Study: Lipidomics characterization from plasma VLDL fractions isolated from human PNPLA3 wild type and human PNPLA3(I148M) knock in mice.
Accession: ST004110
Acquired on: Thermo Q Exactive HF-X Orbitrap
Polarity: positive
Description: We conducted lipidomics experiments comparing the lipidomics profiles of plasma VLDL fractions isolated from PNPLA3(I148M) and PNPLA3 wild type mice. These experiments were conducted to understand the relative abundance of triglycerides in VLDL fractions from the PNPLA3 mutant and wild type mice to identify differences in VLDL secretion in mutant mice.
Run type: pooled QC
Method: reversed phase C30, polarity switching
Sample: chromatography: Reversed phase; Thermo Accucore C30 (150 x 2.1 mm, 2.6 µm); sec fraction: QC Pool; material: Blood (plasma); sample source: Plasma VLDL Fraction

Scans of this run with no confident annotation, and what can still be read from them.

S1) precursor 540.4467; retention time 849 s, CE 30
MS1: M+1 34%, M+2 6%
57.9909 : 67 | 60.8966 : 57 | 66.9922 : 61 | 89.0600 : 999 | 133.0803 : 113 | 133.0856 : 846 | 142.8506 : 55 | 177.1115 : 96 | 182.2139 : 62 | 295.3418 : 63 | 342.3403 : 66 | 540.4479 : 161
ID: [M+NH4]+ of C28H58O8; a weak lead is CCCCCCCCCCCCCCOCCOCCOCCOCCOCCOCCOCCO or something close to it.
Candidates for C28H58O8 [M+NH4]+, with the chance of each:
CCCCCCCCCCCCCCOCCOCCOCCOCCOCCOCCOCCO: 34%
not listed: 66%

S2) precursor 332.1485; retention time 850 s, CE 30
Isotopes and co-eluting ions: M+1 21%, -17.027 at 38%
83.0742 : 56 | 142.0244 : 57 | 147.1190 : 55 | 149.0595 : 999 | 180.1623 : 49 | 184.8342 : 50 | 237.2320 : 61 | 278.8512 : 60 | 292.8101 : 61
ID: Best ion formula, uncertain: C18H22NO5+.
Annotated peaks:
149.0595 = C9H9O2+

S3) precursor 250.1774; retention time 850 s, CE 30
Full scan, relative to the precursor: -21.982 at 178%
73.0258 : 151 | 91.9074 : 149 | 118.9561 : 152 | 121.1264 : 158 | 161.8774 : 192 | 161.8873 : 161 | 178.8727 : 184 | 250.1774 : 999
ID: The ion is C13H25NNaO2+. This ion alone may not settle the call.

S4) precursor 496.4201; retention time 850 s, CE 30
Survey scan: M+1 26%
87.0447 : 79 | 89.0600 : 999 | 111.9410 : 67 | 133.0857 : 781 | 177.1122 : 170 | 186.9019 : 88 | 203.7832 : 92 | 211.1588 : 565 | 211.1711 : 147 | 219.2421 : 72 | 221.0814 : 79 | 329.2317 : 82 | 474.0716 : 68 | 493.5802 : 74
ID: Ion C26H58NO7+, likely [M+NH4]+ of C26H54O7; structure open. A better scan would help confirm this.
Candidates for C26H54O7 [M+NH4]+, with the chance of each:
3,6,9,12,15,18-Hexaoxadotriacontan-1-ol, CCCCCCCCCCCCCCOCCOCCOCCOCCOCCOCCO: 28%
CCCCCCCCCCCCC(C)OCCOCCOCCOCCOCCOCCO (in silico): 5%
not listed: 67%
Annotated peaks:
87.0447 = C4H7O2+

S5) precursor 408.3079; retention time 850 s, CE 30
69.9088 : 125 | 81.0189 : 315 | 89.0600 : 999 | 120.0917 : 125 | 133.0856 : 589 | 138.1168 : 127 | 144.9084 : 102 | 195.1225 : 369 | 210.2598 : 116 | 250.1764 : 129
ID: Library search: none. No formula scored well. Fragments with one fitting formula: 133.0856 C6H13O3+, 89.0600 C4H9O2+. Commonly read as 133.0856 (polyethylene glycol unit), 89.0600 (polyethylene glycol unit), though other structures fit. The spectrum may be mixed.

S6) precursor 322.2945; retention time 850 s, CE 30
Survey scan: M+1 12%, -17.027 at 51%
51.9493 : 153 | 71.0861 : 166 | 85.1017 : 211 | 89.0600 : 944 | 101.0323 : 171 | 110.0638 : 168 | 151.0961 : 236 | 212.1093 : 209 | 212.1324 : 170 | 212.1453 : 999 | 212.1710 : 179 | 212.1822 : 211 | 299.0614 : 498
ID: Best ion formula, uncertain: C17H40NO4+. This spectrum alone may not be enough to confirm it. Some main peaks are unassigned, so the spectrum may be mixed.

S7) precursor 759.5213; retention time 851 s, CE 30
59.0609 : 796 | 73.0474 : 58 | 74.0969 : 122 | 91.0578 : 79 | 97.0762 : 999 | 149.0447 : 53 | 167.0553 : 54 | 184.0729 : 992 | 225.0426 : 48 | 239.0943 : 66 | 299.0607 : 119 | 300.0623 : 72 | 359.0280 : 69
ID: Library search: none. No formula scored well. Fragments with one fitting formula: 149.0447 C5H9O5+, 97.0762 C5H9N2+, 74.0969 C4H12N+, 59.0609 C2H7N2+. The spectrum may be mixed.

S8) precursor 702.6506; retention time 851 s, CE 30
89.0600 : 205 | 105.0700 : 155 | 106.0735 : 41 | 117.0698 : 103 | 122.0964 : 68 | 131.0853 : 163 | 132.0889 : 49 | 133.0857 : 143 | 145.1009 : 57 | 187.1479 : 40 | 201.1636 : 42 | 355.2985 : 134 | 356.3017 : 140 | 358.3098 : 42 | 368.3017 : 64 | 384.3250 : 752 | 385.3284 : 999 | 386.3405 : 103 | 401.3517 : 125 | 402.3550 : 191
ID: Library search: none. No formula scored well. Fragments with one fitting formula: 145.1009 C11H13+, 133.0857 C6H13O3+, 131.0853 C10H11+, 122.0964 C8H12N+, 117.0698 C9H9+, 105.0700 C8H9+, 89.0600 C4H9O2+. Commonly read as 89.0600 (polyethylene glycol unit), though other structures fit. The spectrum may be mixed.

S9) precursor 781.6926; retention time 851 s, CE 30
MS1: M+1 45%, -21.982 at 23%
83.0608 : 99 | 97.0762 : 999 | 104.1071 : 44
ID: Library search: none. No formula scored well. Fragments with one fitting formula: 97.0762 C5H9N2+, 83.0608 C4H7N2+.

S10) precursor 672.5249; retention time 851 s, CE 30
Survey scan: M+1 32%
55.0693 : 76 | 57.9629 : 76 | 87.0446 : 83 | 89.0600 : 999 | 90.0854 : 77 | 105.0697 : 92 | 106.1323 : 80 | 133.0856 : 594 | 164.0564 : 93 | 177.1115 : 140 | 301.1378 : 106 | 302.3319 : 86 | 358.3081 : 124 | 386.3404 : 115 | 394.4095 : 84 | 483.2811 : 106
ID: [M+NH4]+ of C34H70O11; a weak lead is CCCCCCCCCCCCCCOCCOCCOCCOCCOCCOCCOCCOCCOCCOCCO or something close to it.
Candidates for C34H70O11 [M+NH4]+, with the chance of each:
CCCCCCCCCCCCCCOCCOCCOCCOCCOCCOCCOCCOCCOCCOCCO: 37%
not listed: 63%
Annotated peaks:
177.1115 = C8H17O4+
164.0564 = C5H10NO5+
133.0856 = C6H13O3+
105.0697 = C8H9+
89.0600 = C4H9O2+
87.0446 = C4H7O2+

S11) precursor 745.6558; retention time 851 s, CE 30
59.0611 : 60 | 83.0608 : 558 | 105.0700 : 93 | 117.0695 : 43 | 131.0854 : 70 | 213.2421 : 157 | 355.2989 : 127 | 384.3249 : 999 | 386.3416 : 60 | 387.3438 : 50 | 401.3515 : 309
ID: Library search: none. No formula scored well. Fragments with one fitting formula: 131.0854 C10H11+, 105.0700 C8H9+, 83.0608 C4H7N2+.

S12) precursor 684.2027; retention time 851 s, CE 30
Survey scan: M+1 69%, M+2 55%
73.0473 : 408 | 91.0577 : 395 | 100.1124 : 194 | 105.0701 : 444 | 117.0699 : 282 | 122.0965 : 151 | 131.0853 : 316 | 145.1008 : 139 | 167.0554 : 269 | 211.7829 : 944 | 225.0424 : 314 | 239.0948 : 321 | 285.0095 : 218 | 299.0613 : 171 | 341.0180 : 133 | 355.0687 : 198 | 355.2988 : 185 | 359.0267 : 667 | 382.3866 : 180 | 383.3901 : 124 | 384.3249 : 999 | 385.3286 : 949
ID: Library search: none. No formula scored well. Fragments with one fitting formula: 131.0853 C10H11+, 122.0965 C8H12N+, 117.0699 C9H9+, 105.0701 C8H9+, 100.1124 C6H14N+.

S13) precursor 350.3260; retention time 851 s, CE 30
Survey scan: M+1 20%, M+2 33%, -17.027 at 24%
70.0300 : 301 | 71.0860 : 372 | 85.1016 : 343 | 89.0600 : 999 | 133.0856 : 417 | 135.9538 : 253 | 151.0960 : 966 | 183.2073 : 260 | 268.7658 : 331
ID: [M+NH4]+ of C19H40O4; a weak lead is 2-[2-(2-tridecoxyethoxy)ethoxy]ethanol, CCCCCCCCCCCCCOCCOCCOCCO or something close to it.
Candidates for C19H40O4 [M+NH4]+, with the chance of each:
2-[2-(2-tridecoxyethoxy)ethoxy]ethanol, CCCCCCCCCCCCCOCCOCCOCCO: 69%
not listed: 31%
Annotated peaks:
151.0960 = C6H15O4+
85.1016 = C6H13+
71.0860 = C5H11+

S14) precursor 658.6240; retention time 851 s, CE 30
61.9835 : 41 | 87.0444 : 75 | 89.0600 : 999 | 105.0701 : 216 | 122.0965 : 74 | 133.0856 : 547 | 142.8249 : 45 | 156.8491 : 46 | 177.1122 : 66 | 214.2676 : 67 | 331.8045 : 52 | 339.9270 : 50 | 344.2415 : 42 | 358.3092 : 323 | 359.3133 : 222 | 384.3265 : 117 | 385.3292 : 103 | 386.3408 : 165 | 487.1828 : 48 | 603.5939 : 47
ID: Best ion formula, uncertain: C42H80N3O2+. This ion alone may not settle the call. The spectrum may be mixed.
Annotated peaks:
122.0965 = C8H12N+
105.0701 = C8H9+
87.0444 = C4H7O2+

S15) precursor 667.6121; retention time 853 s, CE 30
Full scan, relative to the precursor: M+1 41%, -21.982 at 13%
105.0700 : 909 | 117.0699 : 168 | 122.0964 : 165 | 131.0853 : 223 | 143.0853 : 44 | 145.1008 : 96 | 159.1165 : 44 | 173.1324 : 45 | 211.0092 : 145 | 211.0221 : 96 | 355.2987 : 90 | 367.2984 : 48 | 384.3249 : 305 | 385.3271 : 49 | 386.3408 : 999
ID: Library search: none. No formula scored well. Fragments with one fitting formula: 131.0853 C10H11+, 122.0964 C8H12N+, 117.0699 C9H9+, 105.0700 C8H9+.

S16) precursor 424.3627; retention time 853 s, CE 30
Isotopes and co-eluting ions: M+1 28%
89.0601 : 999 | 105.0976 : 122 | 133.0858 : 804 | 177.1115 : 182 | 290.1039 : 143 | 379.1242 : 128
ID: [M+NH4]+ of C22H46O6; probably Laureth-5, CCCCCCCCCCCCOCCOCCOCCOCCOCCO or a near isomer.
Candidates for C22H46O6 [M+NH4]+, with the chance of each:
Laureth-5, CCCCCCCCCCCCOCCOCCOCCOCCOCCO: 33%
CCCCCCCCCCC(C)OCCOCCOCCOCCOCCO: 6%
not listed: 61%

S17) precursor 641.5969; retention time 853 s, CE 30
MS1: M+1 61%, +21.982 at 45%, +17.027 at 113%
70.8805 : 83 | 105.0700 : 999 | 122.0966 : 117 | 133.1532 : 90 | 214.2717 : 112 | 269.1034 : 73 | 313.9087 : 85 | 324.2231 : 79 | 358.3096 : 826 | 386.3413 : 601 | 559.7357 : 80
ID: Ion C42H77N2O2+, likely [M+H]+ of C42H76N2O2; structure open.
Candidates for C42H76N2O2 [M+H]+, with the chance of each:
CCCCCCCCCCCCCCCCCC(=O)NCc1cccc(CNC(=O)CCCCCCCCCCCCCCC)c1 (in silico): 21%
not listed: 79%
Annotated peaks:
386.3413 = C26H44NO+
122.0966 = C8H12N+
105.0700 = C8H9+

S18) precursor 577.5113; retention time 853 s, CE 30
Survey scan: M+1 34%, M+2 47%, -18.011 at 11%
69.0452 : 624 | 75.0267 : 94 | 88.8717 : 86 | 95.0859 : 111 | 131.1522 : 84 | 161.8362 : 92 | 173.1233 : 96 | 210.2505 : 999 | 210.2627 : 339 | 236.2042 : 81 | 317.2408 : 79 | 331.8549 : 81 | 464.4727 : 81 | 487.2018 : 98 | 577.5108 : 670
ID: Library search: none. No formula scored well. Fragments with one fitting formula: 95.0859 C7H11+, 69.0452 C3H5N2+.

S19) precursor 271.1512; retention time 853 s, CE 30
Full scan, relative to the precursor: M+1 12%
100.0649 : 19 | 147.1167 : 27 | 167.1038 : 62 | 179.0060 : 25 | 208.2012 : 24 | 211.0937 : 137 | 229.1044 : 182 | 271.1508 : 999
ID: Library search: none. No formula scored well. Precursor loses C3H6 to 229.1044. Fragments with one fitting formula: 147.1167 C11H15+.

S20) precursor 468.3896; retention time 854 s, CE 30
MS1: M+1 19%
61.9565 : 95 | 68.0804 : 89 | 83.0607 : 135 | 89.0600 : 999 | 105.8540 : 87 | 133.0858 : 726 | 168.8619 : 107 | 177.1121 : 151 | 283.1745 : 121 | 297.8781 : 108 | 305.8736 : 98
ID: Ion C24H54NO7+, likely [M+NH4]+ of C24H50O7; structure open.
Candidates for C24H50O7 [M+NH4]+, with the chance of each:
Hexaethylene glycol monododecyl ether, CCCCCCCCCCCCOCCOCCOCCOCCOCCOCCO: 14%
CCCCCCCCCCC(C)OCCOCCOCCOCCOCCOCCO (in silico): 10%
CC(C)CC(C)CC(CC(C)C)OCCOCCOCCOCCOCCOCCO: 5%
not listed: 71%
Annotated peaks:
283.1745 = C12H27O7+

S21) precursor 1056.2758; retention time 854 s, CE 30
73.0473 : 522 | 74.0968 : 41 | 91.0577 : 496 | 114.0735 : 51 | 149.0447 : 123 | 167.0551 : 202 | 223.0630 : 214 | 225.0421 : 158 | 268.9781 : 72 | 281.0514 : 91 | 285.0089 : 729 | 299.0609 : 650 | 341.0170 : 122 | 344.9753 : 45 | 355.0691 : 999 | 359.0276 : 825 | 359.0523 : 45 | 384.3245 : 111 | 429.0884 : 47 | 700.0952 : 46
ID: Likely siloxane background ion.

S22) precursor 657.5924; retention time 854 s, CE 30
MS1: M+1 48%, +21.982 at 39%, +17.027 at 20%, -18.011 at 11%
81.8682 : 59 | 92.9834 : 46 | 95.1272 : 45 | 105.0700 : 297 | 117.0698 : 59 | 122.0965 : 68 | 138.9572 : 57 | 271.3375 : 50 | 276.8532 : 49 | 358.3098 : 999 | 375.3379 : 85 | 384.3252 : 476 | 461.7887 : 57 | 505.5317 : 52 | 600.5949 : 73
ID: Best ion formula, uncertain: C42H77N2O3+.
Annotated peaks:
375.3379 = C24H43N2O+
358.3098 = C24H40NO+
122.0965 = C8H12N+
117.0698 = C9H9+
105.0700 = C8H9+
